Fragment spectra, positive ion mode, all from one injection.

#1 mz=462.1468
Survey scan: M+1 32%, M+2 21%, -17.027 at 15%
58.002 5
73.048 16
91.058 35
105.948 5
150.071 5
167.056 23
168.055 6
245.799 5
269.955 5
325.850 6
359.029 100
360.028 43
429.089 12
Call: Likely siloxane background ion. Retention time: 3456 s. CE 30.

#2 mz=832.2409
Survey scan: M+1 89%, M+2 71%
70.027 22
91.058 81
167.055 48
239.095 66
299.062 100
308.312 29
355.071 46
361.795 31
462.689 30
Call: Likely siloxane background ion. Retention time: 3449 s. CE 30.

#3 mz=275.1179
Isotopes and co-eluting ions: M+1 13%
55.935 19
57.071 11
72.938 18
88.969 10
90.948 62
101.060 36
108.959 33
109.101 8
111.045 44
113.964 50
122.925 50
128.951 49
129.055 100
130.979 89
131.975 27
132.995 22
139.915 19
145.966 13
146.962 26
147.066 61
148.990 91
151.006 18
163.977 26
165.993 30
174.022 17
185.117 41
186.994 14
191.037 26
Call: Reads as iron adduct ion (FeC11H25NO3+). Retention time: 3470 s. CE 30.

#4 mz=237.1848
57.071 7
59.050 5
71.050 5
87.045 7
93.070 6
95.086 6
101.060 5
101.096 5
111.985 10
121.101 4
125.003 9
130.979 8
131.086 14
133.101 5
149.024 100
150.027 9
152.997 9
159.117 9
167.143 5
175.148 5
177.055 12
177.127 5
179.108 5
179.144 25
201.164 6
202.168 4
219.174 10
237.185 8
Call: Likely formula C15H24O2 ([M+H]+, ion C15H25O2+). Some main peaks are unassigned, so the spectrum may be mixed. The spectrum may be mixed. Retention time: 3468 s. CE 30.

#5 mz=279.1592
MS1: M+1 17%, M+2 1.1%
57.071 7 C4H9+
118.943 1
135.946 7
136.954 2
149.024 100 C8H5O3+
150.027 9
153.956 7
160.990 3
167.034 2
177.992 2
179.000 6
191.071 4
196.004 2
205.016 1
209.081 5 C11H13O4+ (loss of C5H10)
221.048 2
Call: Likely formula C16H22O4 ([M+H]+, ion C16H23O4+). Class: Benzene and substituted derivatives. A better scan would help confirm this. Retention time: 3463 s. CE 30.
Ranked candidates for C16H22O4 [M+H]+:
- 0.30 Dibutyl phthalate, CCCCOC(=O)c1ccccc1C(=O)OCCCC
- 0.08 Diisobutyl phthalate, CC(C)COC(=O)c1ccccc1C(=O)OCC(C)C
- 0.62 other

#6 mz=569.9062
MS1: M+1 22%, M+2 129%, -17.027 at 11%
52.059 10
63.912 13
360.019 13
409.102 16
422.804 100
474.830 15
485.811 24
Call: Likely inorganic or metal-containing ion. Retention time: 3461 s. CE 30.

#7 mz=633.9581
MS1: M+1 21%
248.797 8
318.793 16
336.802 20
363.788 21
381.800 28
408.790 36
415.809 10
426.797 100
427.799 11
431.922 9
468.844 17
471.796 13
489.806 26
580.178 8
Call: Likely inorganic or metal-containing ion. Retention time: 3468 s. CE 30.

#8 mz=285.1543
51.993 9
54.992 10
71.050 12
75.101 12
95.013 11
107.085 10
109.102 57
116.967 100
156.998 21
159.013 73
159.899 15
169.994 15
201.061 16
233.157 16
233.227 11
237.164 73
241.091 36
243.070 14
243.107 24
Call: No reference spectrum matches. Formula: undetermined. The spectrum may be mixed. Retention time: 3459 s. CE 30.

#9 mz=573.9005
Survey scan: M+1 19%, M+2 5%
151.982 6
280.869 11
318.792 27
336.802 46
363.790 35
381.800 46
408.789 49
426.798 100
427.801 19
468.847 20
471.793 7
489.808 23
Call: Likely inorganic or metal-containing ion. Retention time: 3463 s. CE 30.

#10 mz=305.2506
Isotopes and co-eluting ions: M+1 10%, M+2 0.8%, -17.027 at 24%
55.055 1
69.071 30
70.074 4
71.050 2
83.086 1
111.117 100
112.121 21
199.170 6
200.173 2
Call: Ion formula probably C16H34NO4+. The selected precursor is its M+1 isotope peak. Retention time: 3463 s. CE 30.

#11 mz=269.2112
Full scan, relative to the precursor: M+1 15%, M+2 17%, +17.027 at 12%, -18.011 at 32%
57.071 21 C4H9+
59.050 14 C3H7O+
90.949 16
93.070 14 C7H9+
97.102 17 C7H13+
109.102 20 C8H13+
125.096 100 C8H13O+
126.105 27
130.979 44
148.065 18
148.990 25
149.023 32
168.972 43
235.170 22 C15H23O2+ (loss of CH6O)
251.201 71 C16H27O2+ (loss of H2O)
269.213 57 C16H29O3+ (precursor)
Call: Tentatively 2,2,4-Trimethyl-1,3-pentadienol diisobutyrate, CC(C)C(=O)OCC(C)(C)C(OC(=O)C(C)C)C(C)C (C16H30O4, [M+H-H2O]+). Another ion of the same compound would help confirm this. Retention time: 3452 s. CE 30.

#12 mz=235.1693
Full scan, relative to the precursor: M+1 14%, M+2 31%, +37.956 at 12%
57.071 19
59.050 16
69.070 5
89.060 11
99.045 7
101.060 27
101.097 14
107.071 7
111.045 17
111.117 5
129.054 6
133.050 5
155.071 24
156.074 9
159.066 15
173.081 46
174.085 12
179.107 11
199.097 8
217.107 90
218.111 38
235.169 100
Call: Ion formula probably C15H23O2+. This spectrum alone may not be enough to confirm it. Some main peaks are unassigned, so the spectrum may be mixed. Retention time: 3461 s. CE 30.

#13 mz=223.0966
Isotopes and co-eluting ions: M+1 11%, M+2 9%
55.055 3
57.071 6 C4H9+
59.050 2
83.086 2
87.045 17 C4H7O2+
88.048 2
89.061 26 C4H9O2+
97.008 2
101.097 11
107.071 11 C4H11O3+
133.086 6
139.915 3
141.958 1
145.123 2
149.024 100 C8H5O3+ (loss of C4H10O)
150.027 9
151.097 8
155.976 2
159.969 3
163.039 7 C9H7O3+ (loss of C3H8O)
163.133 6
177.055 27 C10H9O3+ (loss of C2H6O)
177.957 2
178.059 3
191.071 3
200.973 2
207.159 6
209.081 4 C11H13O4+ (loss of CH2)
Call: [M+H]+ of C12H14O4, probably Diethyl phthalate, CCOC(=O)c1ccccc1C(=O)OCC. Retention time: 3452 s. CE 30.
Ranked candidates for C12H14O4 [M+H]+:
- 0.85 Diethyl phthalate, CCOC(=O)c1ccccc1C(=O)OCC
- 0.15 other

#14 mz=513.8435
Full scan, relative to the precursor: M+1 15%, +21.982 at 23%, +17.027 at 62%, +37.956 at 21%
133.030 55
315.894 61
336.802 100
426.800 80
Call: Likely inorganic or metal-containing ion. Retention time: 3447 s. CE 30.

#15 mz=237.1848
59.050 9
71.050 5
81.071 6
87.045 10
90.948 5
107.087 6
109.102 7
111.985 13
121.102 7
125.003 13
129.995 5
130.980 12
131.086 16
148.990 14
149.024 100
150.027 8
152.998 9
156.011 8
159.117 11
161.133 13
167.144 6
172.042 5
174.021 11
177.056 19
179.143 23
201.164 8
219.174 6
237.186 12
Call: Likely formula C15H24O2 ([M+H]+, ion C15H25O2+). Some main peaks are unassigned, so the spectrum may be mixed. The spectrum may be mixed. Retention time: 3450 s. CE 30.

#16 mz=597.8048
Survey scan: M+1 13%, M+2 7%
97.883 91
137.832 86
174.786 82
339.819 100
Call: Likely inorganic or metal-containing ion. Retention time: 3445 s. CE 30.

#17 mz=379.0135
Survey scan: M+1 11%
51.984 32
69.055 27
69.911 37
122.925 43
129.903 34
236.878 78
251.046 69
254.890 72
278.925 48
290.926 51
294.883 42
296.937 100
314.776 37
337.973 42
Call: Likely inorganic or metal-containing ion. Retention time: 3470 s. CE 30.

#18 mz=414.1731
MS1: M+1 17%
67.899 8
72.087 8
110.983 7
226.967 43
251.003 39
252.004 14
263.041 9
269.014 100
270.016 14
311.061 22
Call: Reads as iron adduct ion (FeC16H38O6S+). A better scan would help confirm this. Retention time: 3465 s. CE 30.

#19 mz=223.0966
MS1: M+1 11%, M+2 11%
55.055 3
57.071 6 C4H9+
59.050 2
83.086 3
87.045 19 C4H7O2+
88.048 2
89.061 28 C4H9O2+
97.008 2
101.097 8
107.071 11 C4H11O3+
133.086 6
139.915 3
141.959 2
145.122 2
149.024 100 C8H5O3+ (loss of C4H10O)
150.027 9
151.097 7
155.975 2
159.969 3
163.040 7 C9H7O3+ (loss of C3H8O)
163.133 4
167.034 2
177.055 25 C10H9O3+ (loss of C2H6O)
178.059 2
191.071 4 C11H11O3+ (loss of CH4O)
200.973 2
207.159 5
209.081 5 C11H13O4+ (loss of CH2)
Call: [M+H]+ of C12H14O4, probably Diethyl phthalate, CCOC(=O)c1ccccc1C(=O)OCC. Retention time: 3470 s. CE 30.
Ranked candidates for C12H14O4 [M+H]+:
- 0.85 Diethyl phthalate, CCOC(=O)c1ccccc1C(=O)OCC
- 0.15 other

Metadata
Organism listed for the study: Reticulitermes speratus
Mass spectrometer: Q Exactive
Sample: organism: Reticulitermes speratus; tissue: Queen food; isolate: QF_MT548
